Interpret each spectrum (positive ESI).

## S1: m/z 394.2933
strong (>30%): 96.0433 [C5H6NO+] 394.2954 [precursor]
medium (5-30%): 93.0727 97.0492 105.0666 115.0863 131.0476 138.0539 [C7H8NO2+] 147.1209 151.0590 151.1097 169.0948 178.0484 196.1024 197.0919 215.1808 246.2229 253.1952 269.2007 273.1458 275.1818 279.9506 305.0815 320.2824 335.3082 377.2781 379.2911 392.2745
ID: Tentative composition C23H40NO4+. A better scan would help confirm this. tR 5.9 min.

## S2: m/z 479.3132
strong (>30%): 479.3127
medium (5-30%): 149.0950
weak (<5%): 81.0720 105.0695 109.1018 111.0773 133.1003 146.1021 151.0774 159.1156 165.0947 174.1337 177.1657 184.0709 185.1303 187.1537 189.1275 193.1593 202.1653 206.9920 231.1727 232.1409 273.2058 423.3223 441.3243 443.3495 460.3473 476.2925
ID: Tentative composition C29H44NaO4+. A better scan would help confirm this. tR 6.4 min.

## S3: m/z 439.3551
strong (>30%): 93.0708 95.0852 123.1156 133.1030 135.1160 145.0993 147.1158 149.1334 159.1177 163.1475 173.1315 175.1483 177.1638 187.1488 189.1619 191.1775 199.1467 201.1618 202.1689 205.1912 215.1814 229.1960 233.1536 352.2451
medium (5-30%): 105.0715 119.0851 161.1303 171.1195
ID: Ion formula C30H47O2+; adduct and structure open. tR 6.3 min.

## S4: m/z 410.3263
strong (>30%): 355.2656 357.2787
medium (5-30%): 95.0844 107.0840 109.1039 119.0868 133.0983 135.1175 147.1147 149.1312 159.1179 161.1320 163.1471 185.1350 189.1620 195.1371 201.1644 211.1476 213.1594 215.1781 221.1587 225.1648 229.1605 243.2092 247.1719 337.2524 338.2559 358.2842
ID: Likely Deoxycholic acid, CC(CCC(=O)O)C1CCC2C3CCC4CC(O)CCC4(C)C3CC(O)C12C or a close isomer (C24H40O4, [M+NH4]+). tR 6.0 min.

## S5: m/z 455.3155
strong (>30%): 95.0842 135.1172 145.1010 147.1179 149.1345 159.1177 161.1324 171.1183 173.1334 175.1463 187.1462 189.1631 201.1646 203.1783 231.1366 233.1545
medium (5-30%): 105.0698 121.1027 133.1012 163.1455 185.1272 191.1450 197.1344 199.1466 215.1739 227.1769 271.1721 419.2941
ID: Losses from the precursor: 2 H2O to 419.2941. By mass alone: 161.1324 C12H17+, 145.1010 C11H13+, 135.1172 C10H15+, 133.1012 C10H13+, 105.0698 C8H9+. Formula: undetermined. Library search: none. tR 6.0 min.

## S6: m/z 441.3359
strong (>30%): 109.1017 [C8H13+] 119.0851 [C9H11+] 147.1174 [C11H15+] 161.1332 173.1329 [C13H17+] 175.1478 [C13H19+] 187.1491 189.1612 201.1632 [C15H21+] 203.1764 227.1801 233.1526 [C15H21O2+] 273.1875 423.3261 [C29H43O2+]
medium (5-30%): 107.0829 121.1014 [C9H13+] 135.1161 [C10H15+] 145.0990 163.1469 [C12H19+] 171.1158 [C13H15+] 177.1635 [C13H21+] 185.1338 191.1786 [C14H23+] 217.1935 245.1541 [C16H21O2+] 299.2586 [C18H35O3+] 377.3186 [C28H41+] 441.3412
ID: Ion formula C29H45O3+; adduct and structure open. tR 6.1 min.

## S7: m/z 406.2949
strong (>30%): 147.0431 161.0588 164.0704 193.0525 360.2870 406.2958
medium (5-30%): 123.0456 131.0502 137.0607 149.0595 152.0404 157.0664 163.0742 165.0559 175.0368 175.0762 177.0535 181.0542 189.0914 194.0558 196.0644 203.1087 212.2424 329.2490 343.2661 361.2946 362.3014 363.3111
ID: Tentative composition C24H40NO4+. A better scan would help confirm this. tR 6.0 min.

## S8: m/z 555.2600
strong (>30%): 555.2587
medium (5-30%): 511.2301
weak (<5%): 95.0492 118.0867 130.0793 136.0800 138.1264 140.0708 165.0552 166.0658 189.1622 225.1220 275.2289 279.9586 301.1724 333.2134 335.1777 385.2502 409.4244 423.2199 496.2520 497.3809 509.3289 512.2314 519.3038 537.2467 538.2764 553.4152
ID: Tentative composition C32H35N4O5+. tR 5.9 min.

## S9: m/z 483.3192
strong (>30%): 211.0966 [C11H15O4+] 282.2797 [C18H36NO+] 342.3002 [C20H40NO3+] 481.3278
medium (5-30%): 95.0869 97.1037 149.0950 [C10H13O+] 183.0993 189.1271 [C13H17O+] 210.0880 [C7H17NO4P+] 264.2668 [C18H34N+] 265.2498 270.2770 283.2810 300.2874 306.2761 324.2916 325.2891 343.3047
weak (<5%): 157.1035 184.0944 189.1584 [C9H21N2O2+] 190.1284 212.1049 [C7H19NO4P+]
ID: A weak lead: PE-Cer 20:0;O3, C22H47N2O7P, [M+H]+. tR 5.7 min.

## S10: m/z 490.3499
strong (>30%): 149.1309 159.1144 173.1330 [C13H17+] 177.1630 [C13H21+] 189.1648 455.3143 [C29H43O4+]
medium (5-30%): 95.0845 [C7H11+] 121.1015 [C9H13+] 147.1189 149.0951 [C10H13O+] 175.1485 [C13H19+] 183.1167 [C14H15+] 185.1340 187.1521 191.1445 199.1451 201.1279 [C14H17O+] 205.1219 [C13H17O2+] 215.1086 217.1212 [C14H17O2+] 217.1575 [C15H21O+] 229.1241 231.1365 [C15H19O2+] 233.1535 [C15H21O2+] 243.1372 [C16H19O2+] 377.2930 [C23H39NO3+•] 409.3078 [C28H41O2+] 427.3184 [C28H43O3+]
ID: C29H48NO5+; most likely C29H44O5 as [M+NH4]+. No structure assigned. A better scan would help confirm this. tR 5.6 min.

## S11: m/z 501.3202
strong (>30%): 119.0845 [C9H11+] 128.0698 145.1007 [C11H13+] 147.1158 [C11H15+] 159.1160 [C12H15+] 161.1315 [C12H17+] 173.1321 [C13H17+] 175.1480 [C13H19+] 185.1334 187.1482 [C14H19+] 199.1461 201.1626 [C15H21+] 203.1469 217.1572 [C15H21O+] 221.1543 231.1380 [C15H19O2+] 233.1528 [C15H21O2+] 245.1566 419.2962 437.3070 447.2859 465.2999 [C30H41O4+]
medium (5-30%): 149.0952 [C10H13O+] 189.1275 [C13H17O+] 189.1646 219.1364 [C14H19O2+] 438.3058 439.3217 [C29H43O3+]
ID: Ion formula C30H45O6+; adduct and structure open. tR 5.7 min.

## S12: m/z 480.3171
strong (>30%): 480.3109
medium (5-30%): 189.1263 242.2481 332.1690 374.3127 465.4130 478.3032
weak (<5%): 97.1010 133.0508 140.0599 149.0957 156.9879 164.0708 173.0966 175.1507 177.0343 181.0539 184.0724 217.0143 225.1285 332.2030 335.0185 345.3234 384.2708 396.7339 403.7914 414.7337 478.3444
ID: By mass alone: 149.0957 C10H13O+, 97.1010 C7H13+. Formula: undetermined. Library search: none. tR 6.4 min.

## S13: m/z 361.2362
strong (>30%): 137.0594 [C8H9O2+]
medium (5-30%): 93.0697 [C7H9+] 95.0863 [C7H11+] 105.0339 [C7H5O+] 107.0474 107.0852 [C8H11+] 109.0629 109.0960 117.0718 119.1171 121.0652 [C8H9O+] 121.0979 138.0668 144.0757 154.9454 155.0834 175.1426 182.1117 189.1658 195.1174 239.1473 257.0933 273.1204 298.9932 307.1892 [C18H27O4+] 330.1676 346.3214 359.2072
ID: C22H33O4+; most likely C22H32O4 as [M+H]+. No structure assigned. tR 6.1 min.

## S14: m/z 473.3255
strong (>30%): 133.1002 [C10H13+] 135.1163 [C10H15+] 149.1335 159.1176 161.1334 173.1312 [C13H17+] 177.1642 [C13H21+] 185.1332 187.1466 199.1476 [C15H19+] 219.1370 [C14H19O2+] 455.3143 [C29H43O4+]
medium (5-30%): 121.1009 [C9H13+] 145.1004 [C11H13+] 147.1167 [C11H15+] 149.0957 [C10H13O+] 157.1019 175.1475 [C13H19+] 183.1167 [C14H15+] 189.1619 201.1284 201.1628 [C15H21+] 203.1763 205.1207 231.1378 [C15H19O2+] 233.1556 409.3081 [C28H41O2+] 437.3060 [C29H41O3+]
ID: C29H45O5+; most likely C29H44O5 as [M+H]+. No structure assigned. tR 5.6 min.

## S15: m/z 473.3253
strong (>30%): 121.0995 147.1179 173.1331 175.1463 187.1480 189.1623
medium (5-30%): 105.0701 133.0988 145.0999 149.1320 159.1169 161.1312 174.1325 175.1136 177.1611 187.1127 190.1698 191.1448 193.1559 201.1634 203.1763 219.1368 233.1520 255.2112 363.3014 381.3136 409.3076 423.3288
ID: Ion formula C29H45O5+; adduct and structure open. A better scan would help confirm this. tR 6.1 min.

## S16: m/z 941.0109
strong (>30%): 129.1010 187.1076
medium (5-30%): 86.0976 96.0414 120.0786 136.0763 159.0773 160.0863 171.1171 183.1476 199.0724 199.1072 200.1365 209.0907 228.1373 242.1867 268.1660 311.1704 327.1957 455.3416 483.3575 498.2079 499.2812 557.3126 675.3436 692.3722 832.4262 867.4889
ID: By mass alone: 171.1171 C13H15+, 160.0863 C9H10N3+. Formula: undetermined. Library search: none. tR 6.0 min.

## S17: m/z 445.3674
strong (>30%): 107.0844 [C8H11+] 121.0991 133.1000 [C10H13+] 145.1006 [C11H13+] 147.1173 [C11H15+] 159.1163 [C12H15+] 161.1316 [C12H17+] 175.1482 [C13H19+] 177.1628 [C13H21+] 187.1480 [C14H19+] 201.1641 [C15H21+] 215.1786 [C16H23+] 219.1751 398.3020 409.3446 [C29H45O+] 427.3560 [C29H47O2+]
medium (5-30%): 95.0860 [C7H11+] 119.0855 [C9H11+] 123.1190 135.1142 163.1462 164.0711 173.1342 189.1627 [C14H21+] 191.1431 [C13H19O+] 191.1745 203.1771 233.1917
ID: Ion formula C29H49O3+; adduct and structure open. tR 6.2 min.

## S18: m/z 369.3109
strong (>30%): 321.2901 [C20H37N2O+] 351.2994 [C21H39N2O2+]
medium (5-30%): 291.2769 305.2938 [C20H37N2+] 322.2924 333.2895 [C21H37N2O+] 352.3032
weak (<5%): 235.2190 306.2997
ID: C21H41N2O3+; most likely C21H40N2O3 as [M+H]+. No structure assigned. tR 5.9 min.

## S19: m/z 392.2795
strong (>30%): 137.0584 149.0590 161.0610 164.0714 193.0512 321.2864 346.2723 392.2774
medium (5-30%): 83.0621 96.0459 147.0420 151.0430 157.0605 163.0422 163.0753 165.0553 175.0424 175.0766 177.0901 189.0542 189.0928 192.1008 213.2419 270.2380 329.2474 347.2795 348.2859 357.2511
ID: Tentative composition C23H38NO4+. A better scan would help confirm this. tR 5.8 min.

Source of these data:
Sample origin: Mus musculus
Instrument: impact
Study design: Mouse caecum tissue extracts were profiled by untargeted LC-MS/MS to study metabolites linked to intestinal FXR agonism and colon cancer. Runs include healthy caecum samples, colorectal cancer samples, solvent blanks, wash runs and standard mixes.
Extract: methanol-water (1:1)
Health: healthy
Method: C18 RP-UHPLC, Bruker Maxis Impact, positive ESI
Material: caecum tissue
Study: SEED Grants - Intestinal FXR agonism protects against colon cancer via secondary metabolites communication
Tags: SEED Grants, Mouse, GNPS, Metabolomics
Repository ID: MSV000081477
